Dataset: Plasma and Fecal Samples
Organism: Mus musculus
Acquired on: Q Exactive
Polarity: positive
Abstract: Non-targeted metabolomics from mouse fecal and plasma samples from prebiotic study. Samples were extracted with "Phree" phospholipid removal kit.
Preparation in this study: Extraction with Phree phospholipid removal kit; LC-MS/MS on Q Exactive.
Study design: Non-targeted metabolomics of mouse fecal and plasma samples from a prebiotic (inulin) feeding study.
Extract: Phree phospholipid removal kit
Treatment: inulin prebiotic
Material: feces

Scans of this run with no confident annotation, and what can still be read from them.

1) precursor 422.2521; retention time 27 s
81.034:15 (C5H5O+),
82.066:24 (C5H8N+),
84.081:63 (C5H10N+),
86.097:13 (C5H12N+),
195.150:34 (C11H19N2O+),
207.113:11 (C11H15N2O2+),
225.124:17 (C11H17N2O3+),
241.155:80 (C12H21N2O3+),
243.170:12 (C12H23N2O3+),
260.198:10 (C12H26N3O3+),
321.181:10 (C17H25N2O4+),
338.171:12 (C16H24N3O5+ (C2H12O3 lost)),
338.208:100 (C17H28N3O4+ (CH8O4 lost)),
368.181:8,
368.219:17 (C18H30N3O5+ (3 H2O lost)),
386.230:23 (C18H32N3O6+ (2 H2O lost)),
404.240:19 (C18H34N3O7+ (H2O lost)),
422.251:37 (C18H36N3O8+ precursor)
What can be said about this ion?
Ion C18H36N3O8+, likely [M+H]+ of C18H35N3O8; structure open. A better scan would help confirm this.

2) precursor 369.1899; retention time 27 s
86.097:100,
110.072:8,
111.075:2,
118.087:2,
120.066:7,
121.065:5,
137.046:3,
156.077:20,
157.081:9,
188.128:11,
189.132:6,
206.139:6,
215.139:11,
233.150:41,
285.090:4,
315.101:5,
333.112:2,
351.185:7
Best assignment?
Small ions: 156.077 C6H10N3O2+, 120.066 C4H10NO3+, 86.097 C5H12N+. Candidate ion formulas, none certain: C13H30N4O6P+ (72% of fragment height).

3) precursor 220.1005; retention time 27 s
75.064:4,
81.034:4,
86.097:5 (C5H12N+),
89.043:61 (C4H9S+),
100.113:4 (C6H14N+),
110.061:3,
128.071:11 (C6H10NO2+ (C3H8OS lost)),
130.123:4,
132.066:3,
142.123:10 (C8H16NO+ (CH2O2S lost)),
146.081:28 (C6H12NO3+ (C3H6S lost)),
154.086:4 (C8H12NO2+ (CH6OS lost)),
174.132:3,
184.080:3,
184.133:8,
202.090:37 (C9H16NO2S+ (H2O lost)),
202.144:100,
220.100:20 (C9H18NO3S+ precursor)
What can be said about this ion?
Ion C9H18NO3S+, likely [M+H]+ of C9H17NO3S; structure open.
Structure candidates for C9H17NO3S [M+H]+, most likely first: 5-(3-methylsulfanylpropylamino)-5-oxopentanoic acid, CSCCCNC(=O)CCCC(=O)O: 0.41; not listed: 0.59

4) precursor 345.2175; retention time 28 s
84.081:59 (C5H10N+),
86.097:9 (C5H12N+),
101.108:5 (C5H13N2+),
112.087:6,
116.071:8 (C5H10NO2+),
129.102:100 (C6H13N2O+),
143.118:6 (C7H15N2O+),
147.077:6 (C5H11N2O3+),
175.119:9,
183.149:15 (C10H19N2O+),
197.104:6,
210.160:5,
216.102:5 (C13H14NO2+),
225.171:8,
228.171:11,
232.141:27,
328.195:5,
345.219:55 (C20H29N2O3+ precursor)
What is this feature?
[M+H]+ of C20H28N2O3; a weak lead is oxyphencyclimine, CN1CCCN=C1COC(=O)C(O)(c1ccccc1)C1CCCCC1 or something close to it.
Structure candidates for C20H28N2O3 [M+H]+, most likely first: oxyphencyclimine, CN1CCCN=C1COC(=O)C(O)(c1ccccc1)C1CCCCC1: 0.28; not listed: 0.72

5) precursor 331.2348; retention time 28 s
84.081:59 (C5H10N+),
86.097:12 (C5H12N+),
101.108:4 (C5H13N2+),
116.071:6 (C5H10NO2+),
129.102:100 (C6H13N2O+),
130.050:7 (C5H8NO3+),
143.118:5 (C7H15N2O+),
144.102:5 (C7H14NO2+),
147.077:11 (C5H11N2O3+),
157.134:5 (C8H17N2O+),
161.129:6 (C7H17N2O2+),
183.113:3,
197.165:3,
200.140:5 (C9H18N3O2+),
201.123:3,
218.150:10 (C9H20N3O3+),
242.186:6 (C12H24N3O2+ (C3H7NO2 lost)),
331.234:32 (C15H31N4O4+ precursor)
Which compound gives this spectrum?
[M+H]+ of C15H30N4O4; a weak lead is Lys-Ala-Leu, CC(C)CC(NC(=O)C(C)NC(=O)C(N)CCCCN)C(=O)O or something close to it. Class: Polypeptides.
Structure candidates for C15H30N4O4 [M+H]+, most likely first: Lys-Ala-Ile, CCC(C)C(NC(=O)C(C)NC(=O)C(N)CCCCN)C(=O)O: 0.30; Lys-Ala-Leu, CC(C)CC(NC(=O)C(C)NC(=O)C(N)CCCCN)C(=O)O: 0.12; Lys-Ile-Ala, CCC(C)C(NC(=O)C(N)CCCCN)C(=O)NC(C)C(=O)O: 0.05; not listed: 0.53

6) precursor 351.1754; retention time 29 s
86.097:18 (C5H12N+),
88.113:91 (C5H14N+),
96.045:9 (C5H6NO+),
116.071:6 (C5H10NO2+),
126.055:7 (C6H8NO2+),
129.103:14 (C6H13N2O+),
138.055:27 (C7H8NO2+),
164.107:29 (C10H14NO+),
168.066:20 (C8H10NO3+),
184.061:6 (C8H10NO4+),
200.128:26 (C10H18NO3+),
246.097:12 (C10H16NO6+),
251.139:10 (C13H19N2O3+),
267.134:40 (C13H19N2O4+ (CH8O4 lost)),
269.150:6 (C13H21N2O4+ (CH6O4 lost)),
297.145:100 (C14H21N2O5+ (3 H2O lost)),
315.156:27 (C14H23N2O6+ (2 H2O lost)),
333.166:15 (C14H25N2O7+ (H2O lost))
Which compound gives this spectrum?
Best ion formula, uncertain: C14H27N2O8+. A better scan would help confirm this.

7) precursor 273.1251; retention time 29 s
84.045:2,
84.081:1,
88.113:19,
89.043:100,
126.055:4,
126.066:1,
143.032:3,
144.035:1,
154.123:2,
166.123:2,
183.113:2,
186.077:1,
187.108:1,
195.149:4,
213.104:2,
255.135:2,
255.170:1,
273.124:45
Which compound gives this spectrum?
Best ion formula, uncertain: C15H17N2O3+. Possibly formed in the source. Some main peaks are unassigned, so the spectrum may be mixed.

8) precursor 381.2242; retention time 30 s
84.045:5 (C4H6NO+),
88.113:51 (C5H14N+),
96.045:3,
97.029:1,
98.061:4 (C5H8NO+),
109.029:2,
126.055:27 (C6H8NO2+),
127.039:1,
138.055:100 (C7H8NO2+),
144.066:19 (C6H10NO3+),
168.066:36 (C8H10NO3+),
186.076:42,
276.108:59,
294.118:5 (C10H17N5NaO4+ (C5H13N lost)),
297.145:3,
345.165:1
Which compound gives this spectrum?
Best ion formula, uncertain: C15H30N6NaO4+. Another ion of the same compound would help confirm this.
